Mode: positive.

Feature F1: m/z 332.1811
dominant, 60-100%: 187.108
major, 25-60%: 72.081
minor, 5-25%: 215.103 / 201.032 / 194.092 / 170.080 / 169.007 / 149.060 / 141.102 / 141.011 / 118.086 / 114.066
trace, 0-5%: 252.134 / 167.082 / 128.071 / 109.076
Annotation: Tentatively Asp-Val-Val, CC(C)C(NC(=O)C(NC(=O)C(N)CC(=O)O)C(C)C)C(=O)O or a related isomer (C14H25N3O6, [M+H]+). Observed at 1.0 min.
Chance of each structure for C14H25N3O6 [M+H]+: Asp-Val-Val, CC(C)C(NC(=O)C(NC(=O)C(N)CC(=O)O)C(C)C)C(=O)O, p=15% | Val-Asp-Val, CC(C)C(N)C(=O)NC(CC(=O)O)C(=O)NC(C(=O)O)C(C)C, p=3% | not listed, p=82%
Peak formulas, by exact mass: 252.134: C12H18N3O3+ | 215.103: C9H15N2O4+ | 187.108: C8H15N2O3+ | 170.080: C8H12NO3+ | 167.082: C8H11N2O2+ | 149.060: C9H9O2+ | 141.102: C7H13N2O+ | 128.071: C6H10NO2+ | 118.086: C5H12NO2+ | 114.066: C4H8N3O+ | 109.076: C6H9N2+ | 72.081: C4H10N+

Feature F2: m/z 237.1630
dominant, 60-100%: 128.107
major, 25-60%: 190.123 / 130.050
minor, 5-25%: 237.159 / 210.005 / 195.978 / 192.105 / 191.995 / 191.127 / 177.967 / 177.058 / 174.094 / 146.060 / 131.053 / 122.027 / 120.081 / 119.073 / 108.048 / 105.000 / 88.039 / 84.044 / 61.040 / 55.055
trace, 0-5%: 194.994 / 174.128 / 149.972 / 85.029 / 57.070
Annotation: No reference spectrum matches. Formula: undetermined. Precursor loses C2H7N to 192.105. Low-mass fragments fit 55.055 C4H7+. Observed at 1.0 min.

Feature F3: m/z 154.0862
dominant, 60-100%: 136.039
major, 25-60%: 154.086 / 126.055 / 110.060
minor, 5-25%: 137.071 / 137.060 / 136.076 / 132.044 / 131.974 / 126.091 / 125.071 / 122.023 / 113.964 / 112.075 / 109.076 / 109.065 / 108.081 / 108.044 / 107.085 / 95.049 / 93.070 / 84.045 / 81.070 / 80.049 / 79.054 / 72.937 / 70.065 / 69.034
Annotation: Best ion formula, uncertain: C8H12NO2+. Observed at 1.0 min.
Peak formulas, by exact mass: 154.086: precursor | 137.060: C8H9O2+ | 136.076: C8H10NO+ | 126.091: C7H12NO+ | 126.055: C6H8NO2+ | 112.075: C6H10NO+ | 110.060: C6H8NO+ | 109.065: C7H9O+ | 108.081: C7H10N+ | 108.044: C6H6NO+ | 95.049: C6H7O+ | 93.070: C7H9+ | 84.045: C4H6NO+ | 81.070: C6H9+ | 80.049: C5H6N+ | 79.054: C6H7+ | 70.065: C4H8N+ | 69.034: C4H5O+

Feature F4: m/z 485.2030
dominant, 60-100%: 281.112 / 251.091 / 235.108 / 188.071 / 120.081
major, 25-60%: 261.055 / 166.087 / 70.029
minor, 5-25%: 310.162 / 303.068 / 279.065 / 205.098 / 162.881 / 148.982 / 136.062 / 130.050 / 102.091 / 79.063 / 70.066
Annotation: Likely formula C24H28N4O7 ([M+H]+, ion C24H29N4O7+). Observed at 1.0 min.
Chance of each structure: NC(Cc1ccccc1)C(=O)NCC(=O)NC(CC(=O)O)C(=O)NC(Cc1ccccc1)C(=O)O as [M+H]+ (in silico), p=6% | O=C(O)CC(NC(Cc1c[nH]c2ccccc12)C(=O)O)C(=O)NC(Cc1ccccc1)C(=O)O as [M+NH4]+ (in silico), p=5% | not listed, p=89%
Peak formulas, by exact mass: 310.162: C14H22N4O4+• | 279.065: C17H11O4+ | 261.055: C17H9O3+ | 251.091: C13H15O5+ | 235.108: C12H15N2O3+ | 205.098: C11H13N2O2+ | 188.071: C11H10NO2+ | 166.087: C9H12NO2+ | 130.050: C5H8NO3+ | 120.081: C8H10N+ | 102.091: C5H12NO+ | 70.066: C4H8N+ | 70.029: C3H4NO+

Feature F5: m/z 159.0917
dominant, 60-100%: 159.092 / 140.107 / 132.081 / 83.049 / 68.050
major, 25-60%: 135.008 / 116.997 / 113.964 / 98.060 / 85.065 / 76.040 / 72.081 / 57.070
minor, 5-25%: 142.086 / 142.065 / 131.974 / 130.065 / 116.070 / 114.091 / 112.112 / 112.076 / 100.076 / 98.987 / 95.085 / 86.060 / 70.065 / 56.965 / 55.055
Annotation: Best ion formula, uncertain: C10H11N2+. Some main peaks are unassigned, so the spectrum may be mixed. Observed at 1.0 min.

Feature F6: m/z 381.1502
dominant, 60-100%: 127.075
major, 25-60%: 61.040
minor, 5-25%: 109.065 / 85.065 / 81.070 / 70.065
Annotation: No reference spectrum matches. Ranked ion formulas (unconfirmed): C14H25N2O10+, score 0.78. The first would be C14H24N2O10 as [M+H]+. Under C14H25N2O10+: fragment formulas: 127.075 C7H11O2+, 109.065 C7H9O+, 85.065 C5H9O+, 81.070 C6H9+, 70.065 C4H8N+. Observed at 1.0 min.

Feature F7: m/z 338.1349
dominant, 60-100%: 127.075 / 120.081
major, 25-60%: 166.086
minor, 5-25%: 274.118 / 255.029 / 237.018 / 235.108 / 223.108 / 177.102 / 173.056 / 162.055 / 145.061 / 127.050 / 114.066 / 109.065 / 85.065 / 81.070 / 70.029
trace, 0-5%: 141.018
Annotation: Tentatively Asp-Gly-Phe, NC(CC(=O)O)C(=O)NCC(=O)NC(Cc1ccccc1)C(=O)O or a related isomer (C15H19N3O6, [M+H]+). Observed at 1.0 min.
Chance of each structure for C15H19N3O6 [M+H]+: Asp-Gly-Phe, NC(CC(=O)O)C(=O)NCC(=O)NC(Cc1ccccc1)C(=O)O, p=22% | not listed, p=78%
Peak formulas, by exact mass: 274.118: C14H16N3O3+ | 235.108: C12H15N2O3+ | 223.108: C11H15N2O3+ | 177.102: C10H13N2O+ | 173.056: C6H9N2O4+ | 166.086: C9H12NO2+ | 162.055: C9H8NO2+ | 145.061: C5H9N2O3+ | 141.018: C6H5O4+ | 127.075: C7H11O2+ | 127.050: C5H7N2O2+ | 120.081: C8H10N+ | 114.066: C4H8N3O+ | 109.065: C7H9O+ | 85.065: C5H9O+ | 81.070: C6H9+ | 70.029: C3H4NO+

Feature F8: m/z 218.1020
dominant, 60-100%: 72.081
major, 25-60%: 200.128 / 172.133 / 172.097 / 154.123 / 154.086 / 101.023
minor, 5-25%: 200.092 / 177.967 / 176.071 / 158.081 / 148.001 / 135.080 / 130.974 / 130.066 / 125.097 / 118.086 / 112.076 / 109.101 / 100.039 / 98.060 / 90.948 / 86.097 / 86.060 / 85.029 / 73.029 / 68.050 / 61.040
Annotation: [M+H]+ of C9H15NO5; best candidate, uncertain: 2-(3-carboxypropanoylamino)-3-methylbutanoic acid, CC(C)C(NC(=O)CCC(=O)O)C(=O)O. Class: Carboxylic acids and derivatives. Observed at 1.0 min.
Chance of each structure for C9H15NO5 [M+H]+: 2-(3-carboxypropanoylamino)-3-methylbutanoic acid, CC(C)C(NC(=O)CCC(=O)O)C(=O)O, p=68% | N-(3-carboxypropanoyl)-norvaline, CCCC(NC(=O)CCC(=O)O)C(=O)O, p=4% | not listed, p=28%
Peak formulas, by exact mass: 200.092: C9H14NO4+ | 172.097: C8H14NO3+ | 158.081: C7H12NO3+ | 154.086: C8H12NO2+ | 125.097: C8H13O+ | 118.086: C5H12NO2+ | 112.076: C6H10NO+ | 109.101: C8H13+ | 101.023: C4H5O3+ | 100.039: C4H6NO2+ | 98.060: C5H8NO+ | 86.097: C5H12N+ | 86.060: C4H8NO+ | 85.029: C4H5O2+ | 73.029: C3H5O2+ | 72.081: C4H10N+ | 68.050: C4H6N+

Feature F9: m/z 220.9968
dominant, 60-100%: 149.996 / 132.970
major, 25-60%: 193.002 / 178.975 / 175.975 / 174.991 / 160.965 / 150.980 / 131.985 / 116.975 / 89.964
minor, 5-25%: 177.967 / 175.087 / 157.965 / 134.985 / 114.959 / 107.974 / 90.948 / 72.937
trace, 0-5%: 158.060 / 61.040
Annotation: Reads as inorganic or metal-containing ion. Observed at 1.0 min.

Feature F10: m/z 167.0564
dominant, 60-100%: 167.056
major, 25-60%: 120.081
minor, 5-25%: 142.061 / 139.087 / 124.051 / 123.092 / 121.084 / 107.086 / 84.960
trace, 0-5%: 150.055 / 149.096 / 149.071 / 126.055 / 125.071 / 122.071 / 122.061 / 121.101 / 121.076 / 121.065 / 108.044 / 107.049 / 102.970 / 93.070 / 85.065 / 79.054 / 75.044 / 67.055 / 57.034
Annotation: Likely formula C6H6N4O2 ([M+H]+, ion C6H7N4O2+). Observed at 1.0 min.

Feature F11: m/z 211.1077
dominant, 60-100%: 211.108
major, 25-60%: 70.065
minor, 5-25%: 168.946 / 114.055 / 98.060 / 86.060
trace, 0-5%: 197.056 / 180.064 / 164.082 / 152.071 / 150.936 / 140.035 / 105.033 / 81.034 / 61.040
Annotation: Tentatively Cyclic-Pro-hyp, O=C1C2CC(O)CN2C(=O)C2CCCN12 or a related isomer (C10H14N2O3, [M+H]+). Observed at 1.0 min.
Chance of each structure for C10H14N2O3 [M+H]+: Cyclic-Pro-hyp, O=C1C2CC(O)CN2C(=O)C2CCCN12, p=58% | not listed, p=42%
Peak formulas, by exact mass: 211.108: precursor | 152.071: C8H10NO2+ | 140.035: C6H6NO3+ | 114.055: C5H8NO2+ | 105.033: C7H5O+ | 98.060: C5H8NO+ | 86.060: C4H8NO+ | 81.034: C5H5O+ | 70.065: C4H8N+

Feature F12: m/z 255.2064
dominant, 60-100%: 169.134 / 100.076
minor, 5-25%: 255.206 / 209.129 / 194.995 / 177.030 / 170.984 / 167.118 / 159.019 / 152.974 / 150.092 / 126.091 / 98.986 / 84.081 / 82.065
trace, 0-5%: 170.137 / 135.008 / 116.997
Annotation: Best ion formula, uncertain: C14H27N2O2+. Observed at 1.0 min.
Peak formulas, by exact mass: 255.206: precursor | 169.134: C9H17N2O+ | 167.118: C9H15N2O+ | 126.091: C7H12NO+ | 100.076: C5H10NO+ | 84.081: C5H10N+ | 82.065: C5H8N+

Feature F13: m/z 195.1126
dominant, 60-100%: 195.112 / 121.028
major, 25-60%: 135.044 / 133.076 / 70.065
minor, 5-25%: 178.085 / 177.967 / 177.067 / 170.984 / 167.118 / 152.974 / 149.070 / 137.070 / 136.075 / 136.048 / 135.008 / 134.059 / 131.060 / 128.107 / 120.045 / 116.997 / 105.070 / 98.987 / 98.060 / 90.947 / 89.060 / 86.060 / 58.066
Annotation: Likely formula C10H14N2O2 ([M+H]+, ion C10H15N2O2+). Observed at 1.0 min.
Chance of each structure for C10H14N2O2 [M+H]+: 1,3-bis(isocyanatomethyl)cyclohexane, O=C=NCC1CCCC(CN=C=O)C1, p=7% | O=C1C2CCCN2C(=O)C2CCCN12, p=6% | 4-hydroxy-N-[2-(methylamino)ethyl]benzamide, CNCCNC(=O)c1ccc(O)cc1 (in silico), p=4% | not listed, p=83%
Peak formulas, by exact mass: 195.112: precursor | 167.118: C9H15N2O+ | 149.070: C8H9N2O+ | 137.070: C7H9N2O+ | 136.075: C8H10NO+ | 135.044: C8H7O2+ | 134.059: C8H8NO+ | 133.076: C8H9N2+ | 131.060: C8H7N2+ | 128.107: C7H14NO+ | 121.028: C7H5O2+ | 120.045: C7H6NO+ | 105.070: C8H9+ | 98.060: C5H8NO+ | 86.060: C4H8NO+ | 70.065: C4H8N+ | 58.066: C3H8N+

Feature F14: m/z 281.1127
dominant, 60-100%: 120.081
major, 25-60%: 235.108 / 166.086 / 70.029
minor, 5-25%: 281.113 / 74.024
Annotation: [M+H]+ of C13H16N2O5; best candidate, uncertain: beta-aspartyl-phenylalanine, NC(CC(=O)NC(Cc1ccccc1)C(=O)O)C(=O)O. Observed at 1.1 min.
Chance of each structure for C13H16N2O5 [M+H]+: beta-aspartyl-phenylalanine, NC(CC(=O)NC(Cc1ccccc1)C(=O)O)C(=O)O, p=62% | Asp-Phe, NC(CC(=O)O)C(=O)NC(Cc1ccccc1)C(=O)O, p=5% | not listed, p=33%
Peak formulas, by exact mass: 281.113: precursor | 235.108: C12H15N2O3+ | 166.086: C9H12NO2+ | 120.081: C8H10N+ | 74.024: C2H4NO2+ | 70.029: C3H4NO+

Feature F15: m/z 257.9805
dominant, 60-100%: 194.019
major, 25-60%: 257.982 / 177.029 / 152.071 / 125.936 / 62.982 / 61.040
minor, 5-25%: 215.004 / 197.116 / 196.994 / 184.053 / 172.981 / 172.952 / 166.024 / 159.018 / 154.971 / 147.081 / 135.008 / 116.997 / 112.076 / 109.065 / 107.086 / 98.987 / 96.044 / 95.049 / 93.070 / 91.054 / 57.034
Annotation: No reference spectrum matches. Formula: undetermined. Low-mass fragments fit 57.034 C3H5O+. Observed at 1.1 min.

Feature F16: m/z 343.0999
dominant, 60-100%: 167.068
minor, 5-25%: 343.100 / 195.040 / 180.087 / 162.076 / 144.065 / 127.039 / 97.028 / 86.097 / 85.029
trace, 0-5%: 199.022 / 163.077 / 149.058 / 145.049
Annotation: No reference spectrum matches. Formula: undetermined. Precursor loses C6H8O6 to 167.068. Low-mass fragments fit 144.065 C6H10NO3+, 127.039 C6H7O3+, 97.028 C5H5O2+, 86.097 C5H12N+, 85.029 C4H5O2+. Observed at 1.1 min.

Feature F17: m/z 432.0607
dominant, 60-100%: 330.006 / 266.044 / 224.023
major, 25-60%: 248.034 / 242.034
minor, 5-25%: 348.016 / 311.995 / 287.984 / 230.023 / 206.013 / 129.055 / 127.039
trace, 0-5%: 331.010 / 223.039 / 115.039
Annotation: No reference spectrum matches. Formula: undetermined. Low-mass fragments fit 129.055 C6H9O3+, 127.039 C6H7O3+. Observed at 1.1 min.

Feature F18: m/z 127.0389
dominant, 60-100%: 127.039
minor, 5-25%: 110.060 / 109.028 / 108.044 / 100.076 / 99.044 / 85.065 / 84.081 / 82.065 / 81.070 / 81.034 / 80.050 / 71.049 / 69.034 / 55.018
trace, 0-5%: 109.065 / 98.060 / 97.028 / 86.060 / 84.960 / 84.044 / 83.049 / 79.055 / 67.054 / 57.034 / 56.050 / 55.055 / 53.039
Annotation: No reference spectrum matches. Formula: undetermined. Precursor loses H2O to 109.028, CO to 99.044, CO2 to 83.049, CH2O2 to 81.034. Low-mass fragments fit 109.028 C6H5O2+, 99.044 C5H7O2+, 97.028 C5H5O2+, 83.049 C5H7O+, 81.034 C5H5O+, 79.055 C6H7+, 71.049 C4H7O+, 69.034 C4H5O+, 67.054 C5H7+, 57.034 C3H5O+, 55.055 C4H7+, 55.018 C3H3O+, 53.039 C4H5+. Observed at 1.1 min.

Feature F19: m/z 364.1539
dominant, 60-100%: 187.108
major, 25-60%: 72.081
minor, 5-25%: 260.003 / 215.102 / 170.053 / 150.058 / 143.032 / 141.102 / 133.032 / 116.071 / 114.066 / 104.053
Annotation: Tentatively Asp-Val-Met, CSCCC(NC(=O)C(NC(=O)C(N)CC(=O)O)C(C)C)C(=O)O or a related isomer (C14H25N3O6S, [M+H]+). Observed at 1.1 min.
Chance of each structure for C14H25N3O6S [M+H]+: Asp-Val-Met, CSCCC(NC(=O)C(NC(=O)C(N)CC(=O)O)C(C)C)C(=O)O, p=61% | not listed, p=39%
Peak formulas, by exact mass: 215.102: C9H15N2O4+ | 187.108: C8H15N2O3+ | 150.058: C5H12NO2S+ | 143.032: C4H5N3O3+• | 141.102: C7H13N2O+ | 133.032: C5H9O2S+ | 116.071: C5H10NO2+ | 114.066: C4H8N3O+ | 104.053: C4H10NS+ | 72.081: C4H10N+

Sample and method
Sample origin: Homo sapiens
Mass spectrometer: Q Exactive
Method: C18 RP-UHPLC, positive mode, Q Exactive
Material: urine
Study: IIN - Seed Urine Data
Tags: Urine, Diabetes, Human
